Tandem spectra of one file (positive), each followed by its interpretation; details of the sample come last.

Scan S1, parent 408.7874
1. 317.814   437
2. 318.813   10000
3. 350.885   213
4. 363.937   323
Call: Reads as inorganic or metal-containing ion. The spectrum may be mixed. It comes off at 71 s. CE 35.

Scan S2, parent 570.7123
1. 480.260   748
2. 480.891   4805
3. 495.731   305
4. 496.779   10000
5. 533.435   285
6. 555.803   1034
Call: Reads as inorganic or metal-containing ion. It comes off at 71 s. CE 35.

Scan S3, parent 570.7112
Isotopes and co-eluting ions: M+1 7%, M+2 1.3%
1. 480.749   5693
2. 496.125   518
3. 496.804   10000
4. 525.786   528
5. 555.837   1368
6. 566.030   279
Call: Reads as inorganic or metal-containing ion. It comes off at 74 s. CE 35.

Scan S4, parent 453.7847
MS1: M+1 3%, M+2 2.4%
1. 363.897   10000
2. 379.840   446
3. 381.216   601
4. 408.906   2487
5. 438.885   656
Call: Reads as inorganic or metal-containing ion. It comes off at 75 s. CE 35.

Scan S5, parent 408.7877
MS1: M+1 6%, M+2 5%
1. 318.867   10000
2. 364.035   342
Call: Reads as inorganic or metal-containing ion. It comes off at 80 s. CE 35.

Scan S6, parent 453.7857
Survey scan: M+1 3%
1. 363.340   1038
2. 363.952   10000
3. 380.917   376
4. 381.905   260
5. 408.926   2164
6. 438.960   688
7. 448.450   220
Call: Reads as inorganic or metal-containing ion. It comes off at 81 s. CE 35.

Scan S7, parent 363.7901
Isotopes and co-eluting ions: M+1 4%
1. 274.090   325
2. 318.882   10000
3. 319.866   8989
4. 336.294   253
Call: Reads as inorganic or metal-containing ion. It comes off at 81 s. CE 35.

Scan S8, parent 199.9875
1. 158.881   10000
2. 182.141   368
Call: Reads as inorganic or metal-containing ion. The spectrum may be mixed. It comes off at 306 s. CE 35.

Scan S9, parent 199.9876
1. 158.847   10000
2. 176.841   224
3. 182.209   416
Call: Reads as inorganic or metal-containing ion. It comes off at 309 s. CE 35.

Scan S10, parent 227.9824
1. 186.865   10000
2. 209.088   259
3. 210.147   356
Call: Reads as inorganic or metal-containing ion. This scan alone may not settle the call. It comes off at 313 s. CE 35.

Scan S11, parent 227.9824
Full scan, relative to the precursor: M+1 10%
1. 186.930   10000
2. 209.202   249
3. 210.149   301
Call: Reads as inorganic or metal-containing ion. This scan alone may not settle the call. It comes off at 316 s. CE 35.

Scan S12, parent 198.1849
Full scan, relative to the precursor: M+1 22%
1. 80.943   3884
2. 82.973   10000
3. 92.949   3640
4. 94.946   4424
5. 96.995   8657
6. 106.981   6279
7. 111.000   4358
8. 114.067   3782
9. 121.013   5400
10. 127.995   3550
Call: Best ion formula, uncertain: C12H24NO+. Much of the strong signal is not assigned to this ion. It comes off at 317 s. CE 35.

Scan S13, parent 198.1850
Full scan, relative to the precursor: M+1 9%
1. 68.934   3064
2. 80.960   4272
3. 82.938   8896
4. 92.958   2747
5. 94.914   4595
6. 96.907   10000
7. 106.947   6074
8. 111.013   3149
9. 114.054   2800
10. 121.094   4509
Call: Best ion formula, uncertain: C12H24NO+. Much of the strong signal is not assigned to this ion. It comes off at 322 s. CE 35.

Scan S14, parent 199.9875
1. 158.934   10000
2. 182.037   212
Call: Reads as inorganic or metal-containing ion. It comes off at 335 s. CE 35.

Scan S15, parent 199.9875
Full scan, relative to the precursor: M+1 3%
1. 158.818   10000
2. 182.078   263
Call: Reads as inorganic or metal-containing ion. It comes off at 342 s. CE 35.

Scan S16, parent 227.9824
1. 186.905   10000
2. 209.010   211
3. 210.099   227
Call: Reads as inorganic or metal-containing ion. It comes off at 345 s. CE 35.

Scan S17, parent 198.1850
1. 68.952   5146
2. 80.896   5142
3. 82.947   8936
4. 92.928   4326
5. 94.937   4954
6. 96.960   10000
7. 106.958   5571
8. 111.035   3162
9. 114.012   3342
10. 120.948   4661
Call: Best ion formula, uncertain: C12H24NO+. Much of the strong signal is not assigned to this ion. The spectrum may be mixed. It comes off at 345 s. CE 35.

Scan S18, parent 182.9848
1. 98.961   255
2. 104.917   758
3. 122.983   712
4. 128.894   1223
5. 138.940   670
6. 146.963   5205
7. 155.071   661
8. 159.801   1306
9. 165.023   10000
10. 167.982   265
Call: Reads as inorganic or metal-containing ion. The spectrum may be mixed. It comes off at 346 s. CE 35.

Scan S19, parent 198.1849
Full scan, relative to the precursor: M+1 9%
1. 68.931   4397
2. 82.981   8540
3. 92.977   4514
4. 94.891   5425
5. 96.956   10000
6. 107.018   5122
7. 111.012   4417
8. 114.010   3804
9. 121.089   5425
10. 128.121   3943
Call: Best ion formula, uncertain: C12H24NO+. Much of the strong signal is not assigned to this ion. It comes off at 348 s. CE 35.

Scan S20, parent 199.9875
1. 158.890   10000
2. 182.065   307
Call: Reads as inorganic or metal-containing ion. The spectrum may be mixed. It comes off at 367 s. CE 35.

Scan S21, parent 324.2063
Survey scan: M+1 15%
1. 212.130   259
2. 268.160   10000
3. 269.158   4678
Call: Best ion formula, uncertain: C20H26N3O+. This scan alone may not settle the call. It comes off at 374 s. CE 35.

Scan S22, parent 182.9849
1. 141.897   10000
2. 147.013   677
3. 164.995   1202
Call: Reads as inorganic or metal-containing ion. The spectrum may be mixed. It comes off at 374 s. CE 35.

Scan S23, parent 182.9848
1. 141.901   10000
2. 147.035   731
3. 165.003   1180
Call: Reads as inorganic or metal-containing ion. The spectrum may be mixed. It comes off at 377 s. CE 35.

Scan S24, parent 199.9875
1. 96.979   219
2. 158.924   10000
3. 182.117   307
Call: Reads as inorganic or metal-containing ion. It comes off at 393 s. CE 35.

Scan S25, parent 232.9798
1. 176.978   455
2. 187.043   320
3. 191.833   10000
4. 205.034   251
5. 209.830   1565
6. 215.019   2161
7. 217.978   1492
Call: Reads as inorganic or metal-containing ion. This scan alone may not settle the call. It comes off at 394 s. CE 35.

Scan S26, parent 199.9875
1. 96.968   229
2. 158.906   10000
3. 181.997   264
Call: Reads as inorganic or metal-containing ion. The spectrum may be mixed. It comes off at 397 s. CE 35.

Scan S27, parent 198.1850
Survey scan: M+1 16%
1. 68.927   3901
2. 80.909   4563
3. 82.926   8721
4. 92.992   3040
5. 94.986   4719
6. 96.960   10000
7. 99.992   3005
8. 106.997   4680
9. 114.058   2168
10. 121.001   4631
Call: Best ion formula, uncertain: C12H24NO+. Much of the strong signal is not assigned to this ion. It comes off at 403 s. CE 35.

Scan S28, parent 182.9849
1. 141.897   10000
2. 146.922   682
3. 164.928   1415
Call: Reads as inorganic or metal-containing ion. The spectrum may be mixed. It comes off at 404 s. CE 35.

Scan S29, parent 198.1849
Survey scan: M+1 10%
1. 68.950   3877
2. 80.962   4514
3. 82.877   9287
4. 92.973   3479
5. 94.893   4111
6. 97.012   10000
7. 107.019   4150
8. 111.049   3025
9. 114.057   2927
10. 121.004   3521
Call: Best ion formula, uncertain: C12H24NO+. This scan alone may not settle the call. Much of the strong signal is not assigned to this ion. It comes off at 409 s. CE 35.

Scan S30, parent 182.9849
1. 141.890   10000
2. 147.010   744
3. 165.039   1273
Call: Reads as inorganic or metal-containing ion. The spectrum may be mixed. It comes off at 410 s. CE 35.

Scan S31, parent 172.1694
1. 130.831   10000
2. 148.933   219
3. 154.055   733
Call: Best ion formula, uncertain: C10H22NO+. Much of the strong signal is not assigned to this ion. It comes off at 419 s. CE 35.

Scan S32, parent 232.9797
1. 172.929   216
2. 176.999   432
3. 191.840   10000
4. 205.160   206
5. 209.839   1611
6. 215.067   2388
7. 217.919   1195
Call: Reads as inorganic or metal-containing ion. It comes off at 423 s. CE 35.

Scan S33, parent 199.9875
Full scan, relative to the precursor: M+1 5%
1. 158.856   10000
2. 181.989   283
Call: Reads as inorganic or metal-containing ion. It comes off at 425 s. CE 35.

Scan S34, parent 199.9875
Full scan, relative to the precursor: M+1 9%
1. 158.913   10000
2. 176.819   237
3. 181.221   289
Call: Reads as inorganic or metal-containing ion. This scan alone may not settle the call. It comes off at 429 s. CE 35.

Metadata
Listed for the study as a whole: Petroselinum crispum, blank sample
MS platform: LTQ-FT (Thermo Fisher Scientific)
Sample metadata: tissue: root; treatment: cultivation shelf grown, 34S labeled; cultivar: Paramount; organism: Petroselinum crispum
Study: LC-MS analysis of parsley
Repository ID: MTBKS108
